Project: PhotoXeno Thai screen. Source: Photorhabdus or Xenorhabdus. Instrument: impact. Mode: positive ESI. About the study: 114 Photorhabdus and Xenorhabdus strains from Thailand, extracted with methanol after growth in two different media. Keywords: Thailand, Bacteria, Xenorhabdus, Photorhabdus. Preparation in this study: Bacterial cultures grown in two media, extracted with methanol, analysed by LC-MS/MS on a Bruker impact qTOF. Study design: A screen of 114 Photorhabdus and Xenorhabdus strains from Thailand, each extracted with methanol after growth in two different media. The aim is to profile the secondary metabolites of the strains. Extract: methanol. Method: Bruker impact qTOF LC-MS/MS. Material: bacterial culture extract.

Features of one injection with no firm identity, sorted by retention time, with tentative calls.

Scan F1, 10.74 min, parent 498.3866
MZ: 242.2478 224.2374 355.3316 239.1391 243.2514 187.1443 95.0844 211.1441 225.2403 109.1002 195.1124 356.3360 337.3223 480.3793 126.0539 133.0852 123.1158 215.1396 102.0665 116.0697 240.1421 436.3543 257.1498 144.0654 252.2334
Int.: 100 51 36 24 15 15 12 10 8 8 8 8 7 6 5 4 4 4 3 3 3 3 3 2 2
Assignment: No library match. Ranked ion formulas (unconfirmed): C27H52N3O5+, score 0.42.

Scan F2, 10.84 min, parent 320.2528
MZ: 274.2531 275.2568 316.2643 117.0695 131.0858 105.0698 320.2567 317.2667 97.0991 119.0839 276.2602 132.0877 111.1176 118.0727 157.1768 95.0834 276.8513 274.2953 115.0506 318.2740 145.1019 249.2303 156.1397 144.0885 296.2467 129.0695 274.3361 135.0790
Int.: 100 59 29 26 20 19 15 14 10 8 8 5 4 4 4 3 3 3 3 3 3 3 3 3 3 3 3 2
ion: [C19H32N+ (loss of CH2O2)] - - [C9H9+] [C10H11+] [C8H9+] [C20H34NO2+ precursor] - [C7H13+] [C9H11+] - - - - - - - - - - - - - - - - - -
Assignment: Ion formula probably C20H34NO2+. This scan alone may not settle the call.

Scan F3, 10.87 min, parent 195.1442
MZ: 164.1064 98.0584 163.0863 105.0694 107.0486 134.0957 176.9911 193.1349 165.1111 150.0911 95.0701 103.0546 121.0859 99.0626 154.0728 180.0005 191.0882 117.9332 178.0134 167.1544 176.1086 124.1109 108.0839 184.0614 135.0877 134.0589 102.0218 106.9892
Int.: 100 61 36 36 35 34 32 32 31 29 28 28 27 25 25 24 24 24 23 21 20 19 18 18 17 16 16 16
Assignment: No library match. No formula scored well.

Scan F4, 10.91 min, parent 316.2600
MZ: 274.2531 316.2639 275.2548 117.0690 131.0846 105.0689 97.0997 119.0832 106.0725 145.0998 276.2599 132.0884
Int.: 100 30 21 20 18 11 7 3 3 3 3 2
ion: [C19H32N+ (loss of C2H2O)] [C21H34NO+ precursor] - [C9H9+] [C10H11+] [C8H9+] [C7H13+] - - - - -
Assignment: Ion formula probably C21H34NO+.

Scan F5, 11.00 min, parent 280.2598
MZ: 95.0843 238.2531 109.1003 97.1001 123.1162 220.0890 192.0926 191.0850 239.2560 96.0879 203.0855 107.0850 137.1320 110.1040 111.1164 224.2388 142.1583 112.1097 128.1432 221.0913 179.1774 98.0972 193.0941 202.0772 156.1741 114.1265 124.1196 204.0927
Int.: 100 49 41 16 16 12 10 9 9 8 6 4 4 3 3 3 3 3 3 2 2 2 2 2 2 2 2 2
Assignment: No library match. Ranked ion formulas (unconfirmed): C18H34NO+, score 0.27. Fragments with one fitting formula: 97.1001 C7H13+.

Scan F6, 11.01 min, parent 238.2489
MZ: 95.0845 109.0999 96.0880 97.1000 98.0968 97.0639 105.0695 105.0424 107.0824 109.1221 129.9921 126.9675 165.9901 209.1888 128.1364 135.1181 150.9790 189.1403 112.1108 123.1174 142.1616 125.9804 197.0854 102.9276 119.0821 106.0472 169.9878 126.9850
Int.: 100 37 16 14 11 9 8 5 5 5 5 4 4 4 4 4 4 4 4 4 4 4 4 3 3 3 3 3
ion: [C7H11+] [C8H13+] - [C7H13+] [C6H12N+] - - - - - - - - - - - - - - - - - - - - - - -
Assignment: Ion formula probably C16H32N+. Possibly formed in the source.

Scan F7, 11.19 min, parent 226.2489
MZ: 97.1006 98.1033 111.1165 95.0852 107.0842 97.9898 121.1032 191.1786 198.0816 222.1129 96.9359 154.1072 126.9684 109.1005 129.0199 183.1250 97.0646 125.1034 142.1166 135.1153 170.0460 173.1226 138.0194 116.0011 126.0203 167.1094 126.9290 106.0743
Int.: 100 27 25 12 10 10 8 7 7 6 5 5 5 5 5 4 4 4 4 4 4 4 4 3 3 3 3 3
ion: [C7H13+] - [C8H15+] [C7H11+] - - - - - - - - - [C8H13+] - - - - - - - - - - - - - -
Assignment: Ion formula probably C15H32N+. Possibly formed in the source.

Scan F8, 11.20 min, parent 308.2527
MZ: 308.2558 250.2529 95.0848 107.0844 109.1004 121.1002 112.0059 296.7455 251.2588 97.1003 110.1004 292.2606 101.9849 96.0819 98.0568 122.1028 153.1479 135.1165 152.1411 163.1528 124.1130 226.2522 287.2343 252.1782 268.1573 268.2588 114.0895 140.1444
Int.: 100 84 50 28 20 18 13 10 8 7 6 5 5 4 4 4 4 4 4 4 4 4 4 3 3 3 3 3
ion: [C19H34NO2+ precursor] [C17H32N+ (loss of C2H2O2)] [C7H11+] [C8H11+] [C8H13+] [C9H13+] - - - [C7H13+] - - - [C6H10N+] - - - [C10H15+] [C10H18N+] - [C8H14N+] [C15H32N+ (loss of C4H2O2)] - - - - - -
Assignment: Ion formula probably C19H34NO2+. This scan alone may not settle the call.
Structure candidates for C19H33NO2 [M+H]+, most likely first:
Fingolimod, CCCCCCCCc1ccc(CCC(N)(CO)CO)cc1: 25%
none of these: 75%

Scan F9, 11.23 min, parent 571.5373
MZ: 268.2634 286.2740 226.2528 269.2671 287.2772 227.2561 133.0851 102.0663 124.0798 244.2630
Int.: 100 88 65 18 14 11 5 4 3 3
ion: [C17H34NO+] [C17H36NO2+] [C15H32N+] - - - - - - -
Assignment: Ion formula probably C34H71N2O4+.

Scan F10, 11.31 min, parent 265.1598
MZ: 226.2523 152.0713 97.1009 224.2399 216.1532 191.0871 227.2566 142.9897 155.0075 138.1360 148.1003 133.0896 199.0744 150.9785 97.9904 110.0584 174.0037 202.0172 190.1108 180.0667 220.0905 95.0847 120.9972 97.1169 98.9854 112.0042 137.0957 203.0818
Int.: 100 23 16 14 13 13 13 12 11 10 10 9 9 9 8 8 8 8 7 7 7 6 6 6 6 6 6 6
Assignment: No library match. No formula scored well. Fragments with one fitting formula: 97.1009 C7H13+.

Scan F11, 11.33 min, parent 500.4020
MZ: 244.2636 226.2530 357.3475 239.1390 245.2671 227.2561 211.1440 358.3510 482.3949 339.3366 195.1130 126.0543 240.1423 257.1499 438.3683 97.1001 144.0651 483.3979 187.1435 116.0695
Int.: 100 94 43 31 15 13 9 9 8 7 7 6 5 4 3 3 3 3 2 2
ion: [C15H34NO+] [C15H32N+] - - - - [C11H19N2O2+] - [C27H52N3O4+ (loss of H2O)] [C21H43N2O+] [C10H15N2O2+] [C6H8NO2+] - - - - - - - -
Assignment: Ion formula probably C27H54N3O5+.

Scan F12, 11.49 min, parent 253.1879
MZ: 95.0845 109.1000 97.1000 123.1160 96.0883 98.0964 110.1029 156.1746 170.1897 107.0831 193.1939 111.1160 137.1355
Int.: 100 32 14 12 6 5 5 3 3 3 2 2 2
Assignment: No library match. Ranked ion formulas (unconfirmed): C14H25N2O2+, score 0.59. Assuming C14H25N2O2+: fragment formulas: 123.1160 C9H15+, 109.1000 C8H13+, 98.0964 C6H12N+, 97.1000 C7H13+, 95.0845 C7H11+.

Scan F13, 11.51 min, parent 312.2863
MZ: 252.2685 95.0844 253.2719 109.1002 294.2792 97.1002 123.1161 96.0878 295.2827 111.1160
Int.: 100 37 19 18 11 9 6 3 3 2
ion: [C17H34N+ (loss of C2H4O2)] [C7H11+] - [C8H13+] [C19H36NO+ (loss of H2O)] [C7H13+] [C9H15+] - - -
Assignment: Ion formula C19H38NO2+; adduct and structure open. This scan alone may not settle the call.

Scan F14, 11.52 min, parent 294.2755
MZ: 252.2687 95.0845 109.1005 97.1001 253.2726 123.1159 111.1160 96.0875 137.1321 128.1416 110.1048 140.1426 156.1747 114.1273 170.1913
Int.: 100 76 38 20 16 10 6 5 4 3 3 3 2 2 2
ion: [C17H34N+ (loss of C2H2O)] [C7H11+] [C8H13+] [C7H13+] - [C9H15+] [C8H15+] - - - - - - - -
Assignment: Ion formula probably C19H36NO+. This ion alone may not settle the call.

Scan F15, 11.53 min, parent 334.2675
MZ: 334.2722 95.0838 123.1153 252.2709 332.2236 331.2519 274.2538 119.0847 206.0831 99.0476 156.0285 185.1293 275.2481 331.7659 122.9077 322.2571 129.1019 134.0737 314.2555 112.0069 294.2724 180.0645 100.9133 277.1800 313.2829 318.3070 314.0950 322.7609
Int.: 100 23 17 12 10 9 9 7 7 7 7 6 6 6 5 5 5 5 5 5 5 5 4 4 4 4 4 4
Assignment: Ion formula C19H37NNaO2+; adduct and structure open. This ion alone may not settle the call.

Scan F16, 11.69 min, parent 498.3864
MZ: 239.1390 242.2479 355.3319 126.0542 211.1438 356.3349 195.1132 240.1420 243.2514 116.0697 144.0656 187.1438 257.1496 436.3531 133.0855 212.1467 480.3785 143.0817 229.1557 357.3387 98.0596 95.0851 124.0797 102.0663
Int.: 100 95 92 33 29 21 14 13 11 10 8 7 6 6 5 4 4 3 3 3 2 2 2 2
ion: - [C15H32NO+] - [C6H8NO2+] [C11H19N2O2+] - [C10H15N2O2+] - - [C5H10NO2+] [C6H10NO3+] [C9H19N2O2+] - [C25H46N3O3+ (loss of C2H6O2)] - - - - - - - - - -
Assignment: Ion formula probably C27H52N3O5+.

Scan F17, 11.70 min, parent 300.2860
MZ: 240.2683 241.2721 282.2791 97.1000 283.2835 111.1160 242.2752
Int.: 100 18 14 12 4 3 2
ion: [C16H34N+ (loss of C2H4O2)] - [C18H36NO+ (loss of H2O)] [C7H13+] - - -
Assignment: Ion formula probably C18H38NO2+. This scan alone may not settle the call.

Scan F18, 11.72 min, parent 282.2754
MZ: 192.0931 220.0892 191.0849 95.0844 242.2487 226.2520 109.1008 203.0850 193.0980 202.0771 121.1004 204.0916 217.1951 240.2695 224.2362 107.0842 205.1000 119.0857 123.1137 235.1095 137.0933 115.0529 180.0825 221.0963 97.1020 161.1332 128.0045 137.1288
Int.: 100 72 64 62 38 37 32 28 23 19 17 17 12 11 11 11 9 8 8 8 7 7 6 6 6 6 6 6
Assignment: Ion formula probably C18H36NO+. This scan alone may not settle the call. Much of the strong signal is not assigned to this ion.

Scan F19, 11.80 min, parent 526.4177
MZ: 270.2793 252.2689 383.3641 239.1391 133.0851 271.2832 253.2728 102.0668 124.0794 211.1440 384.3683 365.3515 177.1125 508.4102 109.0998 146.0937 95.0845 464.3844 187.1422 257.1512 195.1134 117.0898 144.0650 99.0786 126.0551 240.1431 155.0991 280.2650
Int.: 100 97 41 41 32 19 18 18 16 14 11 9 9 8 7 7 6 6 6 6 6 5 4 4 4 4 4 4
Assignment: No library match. Ranked ion formulas (unconfirmed): C29H56N3O5+, score 0.45.
